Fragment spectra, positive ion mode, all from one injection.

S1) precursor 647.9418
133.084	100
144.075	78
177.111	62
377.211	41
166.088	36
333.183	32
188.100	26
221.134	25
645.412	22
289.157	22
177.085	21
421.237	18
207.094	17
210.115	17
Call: By mass alone: 144.075 C5H10N3O2+. RT = 591 s

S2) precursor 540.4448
133.085	100
177.111	68
327.198	36	C14H31O8+
523.414	35	C28H59O8+ (NH3 lost)
285.275	25
524.427	15
197.224	13
239.145	13
221.135	12
329.300	11
178.113	11
241.251	10	C16H33O+
134.087	9
283.170	8
Call: Likely formula C28H58O8 ([M+NH4]+, ion C28H62NO8+). A better scan would help confirm this. RT = 570 s.
Candidates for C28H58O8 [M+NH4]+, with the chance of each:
CCCCCCCCCCCCCCOCCOCCOCCOCCOCCOCCOCCO 36%
something else 64%

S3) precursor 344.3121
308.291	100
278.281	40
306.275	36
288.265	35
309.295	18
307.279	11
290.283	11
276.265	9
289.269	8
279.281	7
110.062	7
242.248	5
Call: Tentative composition C20H42NO3+. A better scan would help confirm this. RT = 427 s

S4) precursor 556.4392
133.085	100
177.110	93
539.411	40	C28H59O9+ (NH3 lost)
257.246	34	C16H33O2+
371.225	26	C16H35O9+
169.193	23
213.218	21
221.135	20	C17H17+
556.439	17	C28H62NO9+ (precursor)
301.271	17	C18H37O3+
327.200	13	C14H31O8+
258.246	11
540.415	10
372.225	9	C15H34NO9+
Call: [M+NH4]+ of C28H58O9; a weak lead is Octaethylene glycol monododecyl ether, CCCCCCCCCCCCOCCOCCOCCOCCOCCOCCOCCOCCO or something close to it. RT = 512 s.
Candidates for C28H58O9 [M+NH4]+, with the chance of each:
Octaethylene glycol monododecyl ether, CCCCCCCCCCCCOCCOCCOCCOCCOCCOCCOCCOCCO 60%
something else 40%

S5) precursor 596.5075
133.085	100
177.111	68
579.479	41	C32H67O8+ (NH3 lost)
327.199	26
221.133	25
341.335	13
239.144	12
580.479	12	C31H66NO8+ (CH4 lost)
155.180	11	C11H23+
178.112	11
283.169	10
183.209	8	C13H27+
253.283	8
169.193	7	C12H25+
Call: [M+NH4]+ of C32H66O8; a weak lead is CCCCCCCCCCCCCCCCCCOCCOCCOCCOCCOCCOCCOCCO or something close to it. RT = 674 s.
Candidates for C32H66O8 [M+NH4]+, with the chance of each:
CCCCCCCCCCCCCCCCCCOCCOCCOCCOCCOCCOCCOCCO 52%
something else 48%

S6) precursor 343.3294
282.277	100	C18H36NO+ (C2H7NO lost)
283.281	30
255.230	20	C16H31O2+ (C4H12N2 lost)
326.301	16
256.233	4
Call: Likely formula C20H42N2O2 ([M+H]+, ion C20H43N2O2+). RT = 451 s.
Candidates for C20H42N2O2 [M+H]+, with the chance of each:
N-[2-(2-hydroxyethylamino)ethyl]hexadecanamide, CCCCCCCCCCCCCCCC(=O)NCCNCCO 30%
CCCCCCCCCCCCCCCC(=O)N(CCN)CCO (in silico) 9%
something else 61%

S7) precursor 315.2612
212.199	100	C13H26NO+
155.141	11	C10H19O+
213.202	11
156.141	4
Call: Tentatively 2-[3-(decanoylamino)propyl-dimethylazaniumyl]acetate, CCCCCCCCCC(=O)NCCC[N+](C)(C)CC(=O)[O-] (C17H34N2O3, [M+H]+). RT = 321 s.
Candidates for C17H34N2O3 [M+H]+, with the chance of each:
2-[3-(decanoylamino)propyl-dimethylazaniumyl]acetate, CCCCCCCCCC(=O)NCCC[N+](C)(C)CC(=O)[O-] 54%
something else 46%

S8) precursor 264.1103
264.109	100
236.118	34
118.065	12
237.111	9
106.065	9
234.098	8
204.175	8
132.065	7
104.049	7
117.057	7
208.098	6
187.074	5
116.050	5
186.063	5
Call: Mass differences fit CH2O to 234.098, C6H6 to 186.063. RT = 301 s

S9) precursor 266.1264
195.090	100	C13H11N2+ (C3H5NO lost)
266.126	20	C16H16N3O+ (precursor)
196.092	12
168.079	3
Call: Likely formula C16H15N3O ([M+H]+, ion C16H16N3O+). RT = 202 s

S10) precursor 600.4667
133.086	100
177.111	84
257.244	31
583.440	27	C30H63O10+ (NH3 lost)
213.219	24
169.193	19
415.250	18	C18H39O10+
600.465	17	C30H66NO10+ (precursor)
301.270	16
584.443	14
221.136	13	C10H21O5+
175.095	11	C8H15O4+
117.091	10	C6H13O2+
134.088	8
Call: [M+NH4]+ of C30H62O10; a weak lead is Polidocanol, CCCCCCCCCCCCOCCOCCOCCOCCOCCOCCOCCOCCOCCO or something close to it. Likely class: Organooxygen compounds. RT = 511 s.
Candidates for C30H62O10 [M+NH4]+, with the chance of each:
Polidocanol, CCCCCCCCCCCCOCCOCCOCCOCCOCCOCCOCCOCCOCCO 58%
something else 42%

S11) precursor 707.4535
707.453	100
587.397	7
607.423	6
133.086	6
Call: [M+Na]+ of C34H68O13; a weak lead is CCCCCCCCCCCC(=O)OCCOCCOCCOCCOCCOCCOCCOCCOCCOCCOCCO or something close to it. A better scan would help confirm this. RT = 489 s.
Candidates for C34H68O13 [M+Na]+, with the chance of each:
CCCCCCCCCCCC(=O)OCCOCCOCCOCCOCCOCCOCCOCCOCCOCCOCCO 65%
something else 35%

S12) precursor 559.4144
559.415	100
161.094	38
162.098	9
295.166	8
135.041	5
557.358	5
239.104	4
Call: Tentative composition C29H60NaO8+. A better scan would help confirm this. RT = 585 s.
Candidates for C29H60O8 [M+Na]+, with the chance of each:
CCCCCCCCCCCCCOCCOCCOCCOCCOCCOCCOCCOCC 22%
CCCCCCCCCCCCCCCOCCOCCOCCOCCOCCOCCOCCO 12%
CCCCCCCCCCCCOCC(C)OCC(C)OCC(C)OCCOCCOCCOCCO 4%
CC(C)CCCC(C)CCCC(C)CCOCCOCCOCCOCCOCCOCCOCCO 3%
something else 59%

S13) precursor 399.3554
296.293	100	C19H38NO+
297.295	23
298.295	4
142.938	4
281.246	2
Call: [M+H]+ of C23H46N2O3; probably pendecamaine, CCCCCCCCCCCCCCCC(=O)NCCC[N+](C)(C)CC(=O)[O-] or a near isomer. RT = 463 s.
Candidates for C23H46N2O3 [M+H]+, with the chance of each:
pendecamaine, CCCCCCCCCCCCCCCC(=O)NCCC[N+](C)(C)CC(=O)[O-] 80%
something else 20%

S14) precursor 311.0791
156.076	100	C6H10N3O2+ from *Nc1cc(OC)nc(OC)n1
108.045	41	C6H6NO+
156.010	22	C6H6NO2S+ from *S(=O)(=O)c1ccc(N)cc1
311.078	20	C12H15N4O4S+ (precursor)
154.058	14
245.100	13
218.022	11	C6H8N3O4S+ from *S(=O)(=O)Nc1cc(OC)nc(OC)n1
141.053	10
155.068	10
157.077	7
173.056	7	C6H9N2O4+
195.092	7
230.074	6
127.051	5	C5H7N2O2+
Call: Likely Sulfadimethoxine, COc1cc(NS(=O)(=O)c2ccc(N)cc2)nc(OC)n1 (C12H14N4O4S, [M+H]+). RT = 281 s.
Candidates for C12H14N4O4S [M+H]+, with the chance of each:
Sulfadimethoxine, COc1cc(NS(=O)(=O)c2ccc(N)cc2)nc(OC)n1 77%
sulphamoprine, COc1cc(OC)nc(NS(=O)(=O)c2ccc(N)cc2)n1 9%
Sulfadoxine, COc1ncnc(NS(=O)(=O)c2ccc(N)cc2)c1OC 5%
something else 9%

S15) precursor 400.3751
311.291	100	C20H39O2+ (C4H11NO lost)
312.293	26
400.373	16
341.304	6	C21H41O3+ (C3H9N lost)
313.303	3
Call: [M]+ of C24H50NO3; a weak lead is 2-hydroxyethyl-dimethyl-(2-octadecanoyloxyethyl)azanium, CCCCCCCCCCCCCCCCCC(=O)OCC[N+](C)(C)CCO or something close to it. RT = 543 s.
Candidates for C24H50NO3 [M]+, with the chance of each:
2-hydroxyethyl-dimethyl-(2-octadecanoyloxyethyl)azanium, CCCCCCCCCCCCCCCCCC(=O)OCC[N+](C)(C)CCO 59%
something else 41%

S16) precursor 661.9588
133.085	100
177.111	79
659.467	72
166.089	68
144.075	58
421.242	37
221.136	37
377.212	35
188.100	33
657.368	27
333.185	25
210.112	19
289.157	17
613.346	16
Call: By mass alone: 144.075 C5H10N3O2+. RT = 641 s

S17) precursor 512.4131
133.085	100
177.110	73
327.196	36
495.382	34
169.193	29	C12H25+
301.270	23
257.244	22
213.217	19
496.387	14
283.173	11	C12H27O7+
117.091	10	C6H13O2+
221.137	10	C10H21O5+
239.147	10	C10H23O6+
134.087	9
Call: [M+NH4]+ of C26H54O8; a weak lead is Dodecylheptaglycol, CCCCCCCCCCCCOCCOCCOCCOCCOCCOCCOCCO or something close to it. RT = 514 s.
Candidates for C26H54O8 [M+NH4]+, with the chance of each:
Dodecylheptaglycol, CCCCCCCCCCCCOCCOCCOCCOCCOCCOCCOCCO 64%
something else 36%

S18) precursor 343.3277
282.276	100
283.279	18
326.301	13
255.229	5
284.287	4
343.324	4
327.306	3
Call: Candidate ion formulas, none certain: C20H43N2O2+ (score 0.30, explains 42%). Mass differences fit NH3 to 326.301. RT = 448 s

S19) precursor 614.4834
133.085	100
177.111	87
183.209	30	C13H27+
597.454	22	C31H65O10+ (NH3 lost)
221.136	18
415.249	17	C18H39O10+
315.285	16
271.259	15
614.482	14	C31H68NO10+ (precursor)
371.222	14
134.088	14
178.113	14
239.138	10
598.459	10
Call: [M+NH4]+ of C31H64O10; a weak lead is CCCCCCCCCCCCCOCCOCCOCCOCCOCCOCCOCCOCCOCCO or something close to it. RT = 540 s.
Candidates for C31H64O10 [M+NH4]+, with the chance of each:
CCCCCCCCCCCCCOCCOCCOCCOCCOCCOCCOCCOCCOCCO 37%
CC(C)CCCCCCCCCCOCCOCCOCCOCCOCCOCCOCCOCCOCCO 6%
CCCCCCCCCCC(C)COCCOCCOCCOCCOCCOCCOCCOCCOCCO 4%
something else 53%

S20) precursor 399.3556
296.292	100	C19H38NO+
297.296	21
Call: [M+H]+ of C23H46N2O3; probably pendecamaine, CCCCCCCCCCCCCCCC(=O)NCCC[N+](C)(C)CC(=O)[O-] or a near isomer. RT = 461 s.
Candidates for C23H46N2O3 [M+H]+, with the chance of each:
pendecamaine, CCCCCCCCCCCCCCCC(=O)NCCC[N+](C)(C)CC(=O)[O-] 80%
something else 20%

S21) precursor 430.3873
311.293	100	C20H39O2+
312.296	29
430.385	9	C25H52NO4+ (precursor)
313.297	3
Call: [M]+ of C25H52NO4; a weak lead is bis(2-hydroxyethyl)-methyl-(2-octadecanoyloxyethyl)azanium, CCCCCCCCCCCCCCCCCC(=O)OCC[N+](C)(CCO)CCO or something close to it. RT = 527 s.
Candidates, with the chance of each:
bis(2-hydroxyethyl)-methyl-(2-octadecanoyloxyethyl)azanium, CCCCCCCCCCCCCCCCCC(=O)OCC[N+](C)(CCO)CCO as [M]+ 62%
2-(2-prop-2-enoxyethoxy)ethyl octadecanoate, C=CCOCCOCCOC(=O)CCCCCCCCCCCCCCCCC as [M+NH4]+ 4%
2-[2-[2-(methylamino)ethoxy]ethoxy]ethyl octadecanoate, CCCCCCCCCCCCCCCCCC(=O)OCCOCCOCCNC as [M+H]+ 3%
something else 31%

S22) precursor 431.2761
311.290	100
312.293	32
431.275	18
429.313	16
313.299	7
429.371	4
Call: Tentative composition C26H39O5+. A better scan would help confirm this. Some main peaks are unassigned, so the spectrum may be mixed. RT = 532 s

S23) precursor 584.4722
133.085	100
177.110	96
567.443	49	C30H63O9+ (NH3 lost)
581.296	35
371.224	34	C16H35O9+
285.275	27
582.294	26
197.224	25
221.137	24	C10H21O5+
329.303	20
568.445	18
584.469	15	C30H66NO9+ (precursor)
178.113	12
241.251	12	C16H33O+
Call: [M+NH4]+ of C30H62O9; a weak lead is CCCCCCCCCCCCCCOCCOCCOCCOCCOCCOCCOCCOCCO or something close to it. RT = 567 s.
Candidates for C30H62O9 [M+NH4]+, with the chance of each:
CCCCCCCCCCCCCCOCCOCCOCCOCCOCCOCCOCCOCCO 51%
something else 49%

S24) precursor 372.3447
283.260	100	C18H35O2+ (C4H11NO lost)
284.263	20
310.307	18	C20H40NO+ (C2H6O2 lost)
372.342	14
311.311	9
285.264	5
354.333	4
313.270	3
Call: Tentative composition C22H46NO3+. RT = 495 s

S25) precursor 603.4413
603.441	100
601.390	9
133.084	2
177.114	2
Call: Tentative composition C31H64NaO9+. A better scan would help confirm this. RT = 592 s

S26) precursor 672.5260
177.110	100
133.086	88
672.524	45	C34H74NO11+ (precursor)
655.498	35	C34H71O11+ (NH3 lost)
285.277	33	C18H37O2+
221.134	24	C17H17+
329.302	21	C20H41O3+
197.224	19
459.275	15	C20H43O11+
265.163	15	C12H25O6+
117.090	13	C6H13O2+
656.502	11
241.251	9	C16H33O+
131.072	8	C6H11O3+
Call: [M+NH4]+ of C34H70O11; a weak lead is CCCCCCCCCCCCCCOCCOCCOCCOCCOCCOCCOCCOCCOCCOCCO or something close to it. Likely class: Organooxygen compounds. RT = 564 s.
Candidates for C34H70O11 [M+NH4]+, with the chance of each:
CCCCCCCCCCCCCCOCCOCCOCCOCCOCCOCCOCCOCCOCCOCCO 52%
something else 48%

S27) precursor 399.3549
296.292	100	C19H38NO+
297.296	34
151.097	6
319.277	5	C20H35N2O+ (C3H12O2 lost)
298.295	4
133.091	3
Call: [M+H]+ of C23H46N2O3; probably pendecamaine, CCCCCCCCCCCCCCCC(=O)NCCC[N+](C)(C)CC(=O)[O-] or a near isomer. RT = 464 s.
Candidates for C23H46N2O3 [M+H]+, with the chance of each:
pendecamaine, CCCCCCCCCCCCCCCC(=O)NCCC[N+](C)(C)CC(=O)[O-] 80%
something else 20%

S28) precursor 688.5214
133.085	100
177.111	87
688.522	51	C34H74NO12+ (precursor)
257.246	44	C16H33O2+
671.489	42	C34H71O12+ (NH3 lost)
169.193	37	C12H25+
301.271	27	C18H37O3+
221.136	26	C10H21O5+
213.220	26	C14H29O+
265.163	19	C12H25O6+
672.495	17	C33H70NO12+ (CH4 lost)
503.302	12	C22H47O12+
178.115	11
175.095	11	C8H15O4+
Call: [M+NH4]+ of C34H70O12; a weak lead is CCCCCCCCCCCCOCCOCCOCCOCCOCCOCCOCCOCCOCCOCCOCCO or something close to it. RT = 508 s.
Candidates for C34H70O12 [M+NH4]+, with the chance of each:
CCCCCCCCCCCCOCCOCCOCCOCCOCCOCCOCCOCCOCCOCCOCCO 61%
something else 39%

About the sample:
Organism listed for the study: Homo sapiens
Instrument: maXis
Health: no asthma
Material: child mattress dust
Title: Mattress Dust
Repository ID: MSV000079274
